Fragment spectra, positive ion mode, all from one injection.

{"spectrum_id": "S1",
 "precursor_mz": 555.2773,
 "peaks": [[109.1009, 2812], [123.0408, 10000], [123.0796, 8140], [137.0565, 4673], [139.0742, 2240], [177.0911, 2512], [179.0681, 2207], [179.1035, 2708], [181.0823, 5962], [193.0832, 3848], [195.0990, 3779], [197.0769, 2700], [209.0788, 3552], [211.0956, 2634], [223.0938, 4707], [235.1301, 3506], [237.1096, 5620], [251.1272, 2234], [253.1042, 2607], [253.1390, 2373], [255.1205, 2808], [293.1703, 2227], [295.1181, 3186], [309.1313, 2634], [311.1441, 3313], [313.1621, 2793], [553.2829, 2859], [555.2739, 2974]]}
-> By mass alone: 109.1009 C8H13+. It comes off at 9.4 min.

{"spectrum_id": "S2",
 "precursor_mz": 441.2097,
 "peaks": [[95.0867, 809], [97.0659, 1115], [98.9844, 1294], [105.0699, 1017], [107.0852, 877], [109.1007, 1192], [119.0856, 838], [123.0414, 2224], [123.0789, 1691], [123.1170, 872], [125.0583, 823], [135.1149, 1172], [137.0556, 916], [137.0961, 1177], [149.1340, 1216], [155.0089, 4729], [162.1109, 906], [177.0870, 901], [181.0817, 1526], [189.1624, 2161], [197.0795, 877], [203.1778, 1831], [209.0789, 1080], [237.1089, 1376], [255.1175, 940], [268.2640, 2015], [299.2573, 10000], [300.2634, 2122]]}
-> By mass alone: 137.0961 C9H13O+, 123.1170 C9H15+, 119.0856 C9H11+, 109.1007 C8H13+, 107.0852 C8H11+, 105.0699 C8H9+. It comes off at 6.6 min.

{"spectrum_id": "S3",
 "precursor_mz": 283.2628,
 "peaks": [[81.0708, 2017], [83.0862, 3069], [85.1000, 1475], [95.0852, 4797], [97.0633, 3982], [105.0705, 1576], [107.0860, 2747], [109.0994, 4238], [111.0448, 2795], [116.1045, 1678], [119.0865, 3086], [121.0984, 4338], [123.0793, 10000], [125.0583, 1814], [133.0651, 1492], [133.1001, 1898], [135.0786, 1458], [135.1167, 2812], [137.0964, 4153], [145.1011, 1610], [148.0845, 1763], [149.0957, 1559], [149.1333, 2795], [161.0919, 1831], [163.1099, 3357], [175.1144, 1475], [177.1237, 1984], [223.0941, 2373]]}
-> Composition C18H35O2+; not identified further. It comes off at 9.0 min.

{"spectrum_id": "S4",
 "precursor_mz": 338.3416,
 "peaks": [[69.0694, 4575, "C5H9+"], [81.0686, 4294, "C6H9+"], [83.0845, 9165, "C6H11+"], [93.0691, 5581, "C7H9+"], [95.0844, 6226, "C7H11+"], [97.0634, 5225, "C6H9O+"], [97.1004, 10000, "C7H13+"], [100.0751, 5859, "C5H10NO+"], [107.0844, 5195, "C8H11+"], [109.0999, 5825, "C8H13+"], [111.0791, 6152, "C7H11O+"], [111.1159, 2834, "C8H15+"], [114.0907, 4290, "C6H12NO+"], [121.1003, 6094, "C9H13+"], [123.0795, 4771], [123.1158, 3135, "C9H15+"], [125.0950, 3823, "C8H13O+"], [128.1069, 3052, "C7H14NO+"], [135.1161, 9277, "C10H15+"], [137.0952, 1962, "C9H13O+"], [139.1107, 3845, "C9H15O+"], [149.1328, 7832, "C11H17+"], [153.1263, 3442, "C10H17O+"], [163.1476, 3301, "C12H19+"], [209.0772, 3813], [303.3040, 3284, "C22H39+ loss of H2O + NH3"], [321.3159, 2131], [338.3416, 6191, "precursor"]]}
-> C22H44NO+; most likely C22H43NO as [M+H]+. No structure assigned. (p = 0.95). It comes off at 9.7 min.

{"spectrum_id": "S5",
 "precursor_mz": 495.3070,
 "peaks": [[97.0641, 892, "C6H9O+"], [98.9832, 2386, "H4O4P+"], [99.0431, 648, "C5H7O2+"], [109.1006, 759, "C8H13+"], [121.0999, 822, "C9H13+"], [123.0419, 1809], [123.0792, 1096], [137.0565, 1166], [149.1297, 643], [153.0535, 676, "C8H9O3+"], [155.0094, 10000, "C3H8O5P+"], [163.0710, 875], [169.0832, 648], [179.0670, 726], [179.1058, 635, "C11H15O2+"], [181.0832, 1149], [193.0833, 1370], [195.1001, 971, "C11H15O3+"], [197.0769, 747], [209.0777, 697], [221.0767, 726], [223.0952, 693, "C12H15O4+"], [237.1097, 1403], [249.1089, 967], [253.1044, 643], [255.1170, 813], [295.1140, 1079], [309.1650, 685]]}
-> C24H48O8P+; most likely C24H47O8P as [M+H]+. No structure assigned. Class: Glycerophospholipids. A better scan would help confirm this. (p = 0.88). It comes off at 7.5 min.

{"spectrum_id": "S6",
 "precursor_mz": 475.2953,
 "peaks": [[95.0846, 708, "C7H11+"], [97.0634, 1677, "C6H9O+"], [109.0636, 980, "C7H9O+"], [111.0816, 564], [123.0401, 1757], [123.0791, 1578], [137.0582, 1423], [139.0735, 897], [163.1121, 504], [165.0891, 572], [179.1038, 731], [181.0832, 867], [193.0822, 715], [197.0772, 772], [209.0790, 738], [211.0936, 579], [251.0461, 10000, "C12H12O4P+"], [252.0513, 1541], [255.1183, 693], [267.1198, 760], [307.1113, 8350], [308.1096, 1313], [325.1590, 541], [363.1706, 6890, "C20H28O4P+"], [364.1761, 1798], [419.2324, 1030, "C24H36O4P+ loss of C4H8"], [473.3266, 1328], [475.3017, 814]]}
-> Best ion formula, uncertain: C28H44O4P+. A better scan would help confirm this. (p = 0.86). It comes off at 8.4 min.
Ranked candidates for C28H43O4P [M+H]+: CC(C)(C)CC(C)(C)c1ccc(OP(=O)(O)Oc2ccc(C(C)(C)CC(C)(C)C)cc2)cc1, p=0.18; bis(4-tert-butylphenyl) 2-ethylhexyl phosphate, CCCCC(CC)COP(=O)(Oc1ccc(C(C)(C)C)cc1)Oc1ccc(C(C)(C)C)cc1, p=0.16; bis(2,4-ditert-butylphenyl) hydrogen phosphate, CC(C)(C)c1ccc(OP(=O)(O)Oc2ccc(C(C)(C)C)cc2C(C)(C)C)c(C(C)(C)C)c1, p=0.06; bis(4-octylphenyl) hydrogen phosphate, CCCCCCCCc1ccc(OP(=O)(O)Oc2ccc(CCCCCCCC)cc2)cc1, p=0.03; CC(C)(C)CC(C)(C)c1ccccc1OP(=O)(O)Oc1ccccc1C(C)(C)CC(C)(C)C, p=0.03; something else, p=0.54

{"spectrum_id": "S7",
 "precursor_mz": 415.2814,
 "peaks": [[97.0656, 1196], [105.0677, 1332], [107.0848, 1074, "C8H11+"], [113.0596, 1082, "C6H9O2+"], [119.0852, 2129, "C9H11+"], [123.0805, 1748], [133.1005, 1934, "C10H13+"], [135.1170, 1621, "C10H15+"], [149.1315, 1259, "C11H17+"], [159.1174, 1589], [161.1317, 2129, "C12H17+"], [173.1332, 1812], [175.1482, 1422, "C13H19+"], [189.1637, 1114, "C14H21+"], [199.1472, 1078, "C15H19+"], [209.0772, 2610], [213.1620, 1589, "C16H21+"], [215.1790, 3606, "C16H23+"], [227.1767, 1055], [253.1924, 1196], [255.1226, 1268], [355.2621, 1554, "C24H35O2+ loss of H5NaO2"], [357.2782, 4077, "C24H37O2+ loss of H3NaO2"], [358.2814, 1414], [397.3112, 4978], [398.3137, 1758], [413.2659, 6606], [415.2808, 10000, "precursor"]]}
-> Composition C24H40NaO4+; not identified further. Class: Steroids and steroid derivatives. (p = 1.00). It comes off at 6.5 min.

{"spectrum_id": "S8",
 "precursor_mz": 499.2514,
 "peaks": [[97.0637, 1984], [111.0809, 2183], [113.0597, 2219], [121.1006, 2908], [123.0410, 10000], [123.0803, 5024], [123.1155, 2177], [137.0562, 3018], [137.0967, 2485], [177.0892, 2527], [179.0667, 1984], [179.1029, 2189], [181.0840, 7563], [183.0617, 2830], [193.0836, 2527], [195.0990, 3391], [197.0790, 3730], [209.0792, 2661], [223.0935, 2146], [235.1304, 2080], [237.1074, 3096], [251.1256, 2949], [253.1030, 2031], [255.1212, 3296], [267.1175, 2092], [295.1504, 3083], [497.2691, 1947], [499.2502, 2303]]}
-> By mass alone: 121.1006 C9H13+, 113.0597 C6H9O2+. It comes off at 9.7 min.

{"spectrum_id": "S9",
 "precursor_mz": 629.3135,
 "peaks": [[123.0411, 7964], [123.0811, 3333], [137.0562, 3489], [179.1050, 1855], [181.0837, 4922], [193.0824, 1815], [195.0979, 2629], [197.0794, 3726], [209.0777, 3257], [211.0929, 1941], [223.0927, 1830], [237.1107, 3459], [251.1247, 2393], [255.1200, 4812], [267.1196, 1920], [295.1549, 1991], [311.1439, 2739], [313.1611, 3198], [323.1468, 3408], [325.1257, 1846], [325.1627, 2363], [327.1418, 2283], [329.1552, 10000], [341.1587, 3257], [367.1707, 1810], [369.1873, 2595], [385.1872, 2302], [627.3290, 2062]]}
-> Unassigned. It comes off at 9.6 min.

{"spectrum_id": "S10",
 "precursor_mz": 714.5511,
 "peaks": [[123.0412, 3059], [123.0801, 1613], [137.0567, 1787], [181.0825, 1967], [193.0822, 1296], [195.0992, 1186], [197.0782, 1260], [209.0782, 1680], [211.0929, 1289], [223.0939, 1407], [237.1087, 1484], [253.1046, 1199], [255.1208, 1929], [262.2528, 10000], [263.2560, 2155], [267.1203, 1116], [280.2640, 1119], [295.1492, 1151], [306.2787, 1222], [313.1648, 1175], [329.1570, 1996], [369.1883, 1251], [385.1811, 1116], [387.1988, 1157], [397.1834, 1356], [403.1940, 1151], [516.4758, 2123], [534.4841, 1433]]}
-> Composition C40H76NO9+; not identified further. A better scan would help confirm this. It comes off at 9.8 min.

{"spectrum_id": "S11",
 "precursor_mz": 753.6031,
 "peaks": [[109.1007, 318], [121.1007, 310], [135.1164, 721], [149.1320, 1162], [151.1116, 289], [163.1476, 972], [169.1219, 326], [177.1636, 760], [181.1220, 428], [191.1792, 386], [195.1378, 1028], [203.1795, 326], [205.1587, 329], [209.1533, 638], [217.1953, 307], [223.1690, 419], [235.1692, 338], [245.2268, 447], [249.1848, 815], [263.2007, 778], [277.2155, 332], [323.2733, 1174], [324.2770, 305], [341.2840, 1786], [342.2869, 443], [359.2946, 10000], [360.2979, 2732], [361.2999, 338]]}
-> Composition C48H81O6+; not identified further. It comes off at 7.4 min.

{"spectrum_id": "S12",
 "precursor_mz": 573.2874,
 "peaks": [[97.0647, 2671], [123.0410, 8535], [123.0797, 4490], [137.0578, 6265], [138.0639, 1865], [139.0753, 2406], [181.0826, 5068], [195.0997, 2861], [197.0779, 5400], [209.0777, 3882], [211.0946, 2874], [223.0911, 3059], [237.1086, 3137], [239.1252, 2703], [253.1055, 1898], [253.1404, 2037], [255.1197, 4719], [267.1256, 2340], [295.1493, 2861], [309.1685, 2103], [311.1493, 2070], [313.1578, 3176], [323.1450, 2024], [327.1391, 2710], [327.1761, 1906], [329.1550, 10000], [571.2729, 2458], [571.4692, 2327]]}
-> By mass alone: 139.0753 C8H11O2+, 97.0647 C6H9O+. It comes off at 9.5 min.

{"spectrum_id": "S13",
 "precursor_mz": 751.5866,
 "peaks": [[123.0417, 620], [135.1168, 653, "C10H15+"], [137.0569, 349], [147.1167, 636, "C11H15+"], [149.1329, 518], [161.1331, 760], [175.1472, 354], [181.0833, 395], [195.0981, 339], [195.1368, 609, "C12H19O2+"], [207.1386, 408], [209.0785, 673], [219.1732, 395], [253.1033, 344], [255.1211, 357], [321.2605, 648], [325.1614, 338], [339.2680, 2720, "C24H35O+"], [340.2732, 517], [341.2774, 471], [357.2787, 10000, "C24H37O2+"], [358.2857, 2460, "C24H38O2+•"], [359.2923, 1031, "C24H39O2+"], [360.2984, 308], [375.2895, 1669], [376.2898, 605], [393.1889, 348], [749.4026, 370]]}
-> [M+H]+ of C48H78O6; a weak lead is CC(CCC(=O)O)C1CCC2C3CCC4CC(OC(=O)CCC(C)C5CCC6C7C(O)CC8CC(O)CCC8(C)C7CCC56C)CCC4(C)C3CCC12C or something close to it. (p = 0.52). It comes off at 7.5 min.
Ranked candidates for C48H78O6 [M+H]+: CC(CCC(=O)O)C1CCC2C3CCC4CC(OC(=O)CCC(C)C5CCC6C7C(O)CC8CC(O)CCC8(C)C7CCC56C)CCC4(C)C3CCC12C, p=0.16; CC(CCC(=O)OC1CCC2(C)C(CCC3C2CC(O)C2(C)C(C(C)CCC(=O)O)CCC32)C1)C1CCC2C3CCC4CC(O)CCC4(C)C3CCC12C, p=0.09; CC(CCC(=O)OC1CCC2(C)C(C1)CC(O)C1C2CCC2(C)C(C(C)CCC(=O)O)CCC12)C1CCC2C3CCC4CC(O)CCC4(C)C3CCC12C (in silico), p=0.04; CC(CCC(=O)OC1CCC2(C)C(C1)CC(O)C1C2CCC2(C)C(C(C)CCC(=O)O)CCC12)C1CCC2C3C(O)CC4CCCCC4(C)C3CCC12C, p=0.04; CC(CCC(=O)O)C1CCC2C3CCC4CC(OC(=O)CCC(C)C5CCC6C7CCC8CC(O)CCC8(C)C7CC(O)C56C)CCC4(C)C3CCC12C, p=0.04; something else, p=0.63

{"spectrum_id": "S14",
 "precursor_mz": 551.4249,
 "peaks": [[95.0843, 5846, "C7H11+"], [97.0645, 3460, "C6H9O+"], [107.0847, 5127, "C8H11+"], [109.1009, 3435, "C8H13+"], [119.0847, 7778, "C9H11+"], [121.1008, 7099, "C9H13+"], [123.0408, 9031], [123.0799, 7012], [123.1153, 3167], [133.1003, 5491, "C10H13+"], [135.1157, 5549, "C10H15+"], [137.0949, 4806, "C9H13O+"], [145.1007, 10000, "C11H13+"], [147.1163, 4583, "C11H15+"], [157.0987, 5420], [159.1160, 7228, "C12H15+"], [171.1145, 3488], [173.1318, 6099, "C13H17+"], [175.1479, 9463, "C13H19+"], [179.0670, 3219], [181.0841, 3975], [185.1318, 3762, "C14H17+"], [195.1117, 3148], [197.0773, 3741], [197.1309, 4361, "C15H17+"], [201.1616, 4145], [209.1303, 3037], [293.1339, 3140]]}
-> C40H55O+; most likely C40H54O as [M+H]+. No structure assigned. Class: Prenol lipids. A better scan would help confirm this. (p = 0.76). It comes off at 9.6 min.

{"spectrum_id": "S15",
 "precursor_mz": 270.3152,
 "peaks": [[81.0689, 67], [85.1020, 126], [97.0637, 79], [100.1123, 85], [102.1281, 218, "C6H16N+"], [106.0755, 63], [109.0627, 81], [113.0595, 102], [114.1254, 89], [121.0996, 92], [123.0816, 186], [133.1000, 83], [137.0950, 70], [147.1161, 145], [151.1079, 110], [159.1170, 73], [184.2054, 414, "C12H26N+ loss of C6H14"], [186.2212, 3162, "C12H28N+ loss of C6H12"], [187.2249, 597], [211.0934, 70], [270.3155, 10000, "precursor"]]}
-> Composition C18H40N+; not identified further. A better scan would help confirm this. (p = 0.97). It comes off at 6.7 min.

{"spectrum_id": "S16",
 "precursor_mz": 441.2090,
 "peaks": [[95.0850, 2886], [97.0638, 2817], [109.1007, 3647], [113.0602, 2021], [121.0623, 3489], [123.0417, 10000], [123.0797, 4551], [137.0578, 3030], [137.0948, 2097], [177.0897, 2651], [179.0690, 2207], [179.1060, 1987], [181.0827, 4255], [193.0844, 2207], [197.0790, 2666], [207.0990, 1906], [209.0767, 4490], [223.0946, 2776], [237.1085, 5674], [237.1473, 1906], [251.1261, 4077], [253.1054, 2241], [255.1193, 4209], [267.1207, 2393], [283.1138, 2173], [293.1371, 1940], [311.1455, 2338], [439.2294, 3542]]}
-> Tentative formulas, best first: C20H34NaO9+ (86% of fragment height). By mass alone: 109.1007 C8H13+, 95.0850 C7H11+. It comes off at 9.5 min.

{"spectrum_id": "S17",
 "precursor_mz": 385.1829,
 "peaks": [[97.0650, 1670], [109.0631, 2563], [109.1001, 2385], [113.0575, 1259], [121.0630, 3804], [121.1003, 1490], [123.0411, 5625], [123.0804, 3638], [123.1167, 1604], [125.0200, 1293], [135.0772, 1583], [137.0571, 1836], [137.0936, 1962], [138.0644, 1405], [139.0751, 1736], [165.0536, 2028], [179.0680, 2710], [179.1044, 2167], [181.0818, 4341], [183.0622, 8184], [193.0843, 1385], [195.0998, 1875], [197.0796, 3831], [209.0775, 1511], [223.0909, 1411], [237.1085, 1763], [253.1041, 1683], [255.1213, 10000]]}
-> By mass alone: 139.0751 C8H11O2+, 123.1167 C9H15+, 121.1003 C9H13+, 109.1001 C8H13+, 97.0650 C6H9O+. It comes off at 9.9 min.

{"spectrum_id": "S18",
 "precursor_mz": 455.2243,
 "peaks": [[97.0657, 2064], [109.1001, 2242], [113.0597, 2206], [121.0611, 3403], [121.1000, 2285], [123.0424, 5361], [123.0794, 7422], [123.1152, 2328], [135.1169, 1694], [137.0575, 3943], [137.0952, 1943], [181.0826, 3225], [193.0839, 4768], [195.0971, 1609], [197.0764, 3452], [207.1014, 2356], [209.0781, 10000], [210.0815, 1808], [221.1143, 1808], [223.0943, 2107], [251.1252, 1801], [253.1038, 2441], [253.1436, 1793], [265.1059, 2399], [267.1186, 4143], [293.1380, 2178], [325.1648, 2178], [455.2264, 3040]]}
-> By mass alone: 137.0952 C9H13O+, 135.1169 C10H15+, 121.1000 C9H13+, 113.0597 C6H9O2+, 109.1001 C8H13+. It comes off at 9.7 min.

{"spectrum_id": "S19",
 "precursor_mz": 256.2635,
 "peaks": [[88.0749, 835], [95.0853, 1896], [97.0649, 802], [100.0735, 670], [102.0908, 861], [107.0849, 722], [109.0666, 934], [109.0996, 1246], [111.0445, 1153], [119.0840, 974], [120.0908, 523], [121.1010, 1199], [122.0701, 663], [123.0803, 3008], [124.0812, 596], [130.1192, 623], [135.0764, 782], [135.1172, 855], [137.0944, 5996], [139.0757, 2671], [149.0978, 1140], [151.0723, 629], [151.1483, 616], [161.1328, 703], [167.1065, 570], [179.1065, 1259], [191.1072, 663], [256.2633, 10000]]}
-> Best ion formula, uncertain: C16H34NO+. A better scan would help confirm this. It comes off at 8.3 min.

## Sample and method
Study organism: Homo sapiens
Acquired on: maXis
Extract: ethanol
Method: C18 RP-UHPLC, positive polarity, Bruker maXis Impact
Data set: CIAO C18-LC-MS/MS Positive Polarity
